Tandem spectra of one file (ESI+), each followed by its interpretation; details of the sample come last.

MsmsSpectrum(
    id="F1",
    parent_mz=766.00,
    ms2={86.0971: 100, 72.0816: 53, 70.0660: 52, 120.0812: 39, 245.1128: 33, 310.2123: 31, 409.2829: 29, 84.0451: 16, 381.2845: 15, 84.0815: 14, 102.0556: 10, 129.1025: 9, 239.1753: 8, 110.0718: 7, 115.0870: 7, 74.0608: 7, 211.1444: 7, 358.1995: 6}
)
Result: Fragments with one fitting formula: 129.1025 C6H13N2O+, 115.0870 C5H11N2O+, 102.0556 C4H8NO2+, 86.0971 C5H12N+, 84.0815 C5H10N+, 84.0451 C4H6NO+, 74.0608 C3H8NO+, 72.0816 C4H10N+, 70.0660 C4H8N+. RT 511 s.

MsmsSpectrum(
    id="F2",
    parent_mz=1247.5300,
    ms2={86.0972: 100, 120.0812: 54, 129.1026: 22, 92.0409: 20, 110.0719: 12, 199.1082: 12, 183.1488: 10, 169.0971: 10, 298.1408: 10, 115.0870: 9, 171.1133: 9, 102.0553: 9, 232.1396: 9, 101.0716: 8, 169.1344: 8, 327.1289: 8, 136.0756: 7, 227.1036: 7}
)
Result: Fragments with one fitting formula: 171.1133 C8H15N2O2+, 169.1344 C9H17N2O+, 129.1026 C6H13N2O+, 115.0870 C5H11N2O+, 102.0553 C4H8NO2+, 101.0716 C4H9N2O+, 86.0972 C5H12N+. RT 512 s.

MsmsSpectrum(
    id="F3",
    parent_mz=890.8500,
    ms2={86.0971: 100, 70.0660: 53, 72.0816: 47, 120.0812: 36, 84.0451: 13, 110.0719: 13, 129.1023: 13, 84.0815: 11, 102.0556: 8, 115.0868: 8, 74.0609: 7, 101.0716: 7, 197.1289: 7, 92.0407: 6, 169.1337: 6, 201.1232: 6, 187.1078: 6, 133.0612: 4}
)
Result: Fragments with one fitting formula: 115.0868 C5H11N2O+, 102.0556 C4H8NO2+, 101.0716 C4H9N2O+, 86.0971 C5H12N+, 84.0815 C5H10N+, 84.0451 C4H6NO+, 74.0609 C3H8NO+, 72.0816 C4H10N+, 70.0660 C4H8N+. RT 512 s.

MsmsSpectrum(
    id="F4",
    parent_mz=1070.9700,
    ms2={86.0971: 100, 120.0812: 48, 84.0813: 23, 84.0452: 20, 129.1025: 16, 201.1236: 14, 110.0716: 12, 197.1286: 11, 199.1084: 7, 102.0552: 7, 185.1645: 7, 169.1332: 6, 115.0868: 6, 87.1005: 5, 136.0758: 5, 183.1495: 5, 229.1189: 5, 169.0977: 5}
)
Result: Fragments with one fitting formula: 129.1025 C6H13N2O+, 115.0868 C5H11N2O+, 110.0716 C5H8N3+, 102.0552 C4H8NO2+, 86.0971 C5H12N+, 84.0813 C5H10N+, 84.0452 C4H6NO+. RT 512 s.

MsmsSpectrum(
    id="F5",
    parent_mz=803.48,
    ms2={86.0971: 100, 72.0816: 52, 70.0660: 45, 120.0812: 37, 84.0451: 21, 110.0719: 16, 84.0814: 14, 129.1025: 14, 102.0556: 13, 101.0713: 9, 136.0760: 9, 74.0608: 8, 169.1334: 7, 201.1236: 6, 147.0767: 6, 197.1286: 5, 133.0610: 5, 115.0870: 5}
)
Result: Fragments with one fitting formula: 147.0767 C5H11N2O3+, 136.0760 C8H10NO+, 129.1025 C6H13N2O+, 115.0870 C5H11N2O+, 102.0556 C4H8NO2+, 101.0713 C4H9N2O+, 86.0971 C5H12N+, 84.0814 C5H10N+, 84.0451 C4H6NO+, 74.0608 C3H8NO+, 72.0816 C4H10N+, 70.0660 C4H8N+. RT 512 s.

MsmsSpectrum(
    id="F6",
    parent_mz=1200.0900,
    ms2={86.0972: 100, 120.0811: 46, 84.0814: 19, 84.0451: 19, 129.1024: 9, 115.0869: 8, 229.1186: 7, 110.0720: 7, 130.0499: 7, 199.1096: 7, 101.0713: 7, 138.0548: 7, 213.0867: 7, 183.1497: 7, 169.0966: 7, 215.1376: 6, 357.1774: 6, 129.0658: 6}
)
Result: Fragments with one fitting formula: 130.0499 C5H8NO3+, 129.0658 C5H9N2O2+, 115.0869 C5H11N2O+, 101.0713 C4H9N2O+, 86.0972 C5H12N+, 84.0814 C5H10N+, 84.0451 C4H6NO+. RT 513 s.

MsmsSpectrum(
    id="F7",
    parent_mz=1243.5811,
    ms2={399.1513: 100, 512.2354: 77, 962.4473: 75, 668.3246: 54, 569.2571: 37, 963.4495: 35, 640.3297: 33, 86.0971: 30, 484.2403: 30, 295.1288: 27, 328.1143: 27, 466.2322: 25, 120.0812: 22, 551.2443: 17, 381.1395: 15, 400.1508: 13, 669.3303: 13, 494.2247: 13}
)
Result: Fragments with one fitting formula: 86.0971 C5H12N+. RT 513 s.

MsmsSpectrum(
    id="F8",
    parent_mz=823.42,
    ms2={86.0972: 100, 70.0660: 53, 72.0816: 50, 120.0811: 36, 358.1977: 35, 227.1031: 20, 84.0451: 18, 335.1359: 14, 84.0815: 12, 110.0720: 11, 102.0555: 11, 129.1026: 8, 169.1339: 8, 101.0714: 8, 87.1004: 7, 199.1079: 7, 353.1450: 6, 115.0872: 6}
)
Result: Fragments with one fitting formula: 169.1339 C9H17N2O+, 129.1026 C6H13N2O+, 115.0872 C5H11N2O+, 102.0555 C4H8NO2+, 101.0714 C4H9N2O+, 86.0972 C5H12N+, 84.0815 C5H10N+, 84.0451 C4H6NO+, 72.0816 C4H10N+, 70.0660 C4H8N+. RT 513 s.

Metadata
Species: Nostoc punctiforme
MS platform: Q Exactive
Preparation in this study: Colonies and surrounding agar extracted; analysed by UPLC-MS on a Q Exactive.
This injection: strain: ATCC 29133 (PCC 73102); genotype: wild type
Dataset: Nostoc punctiforme ATCC 29133
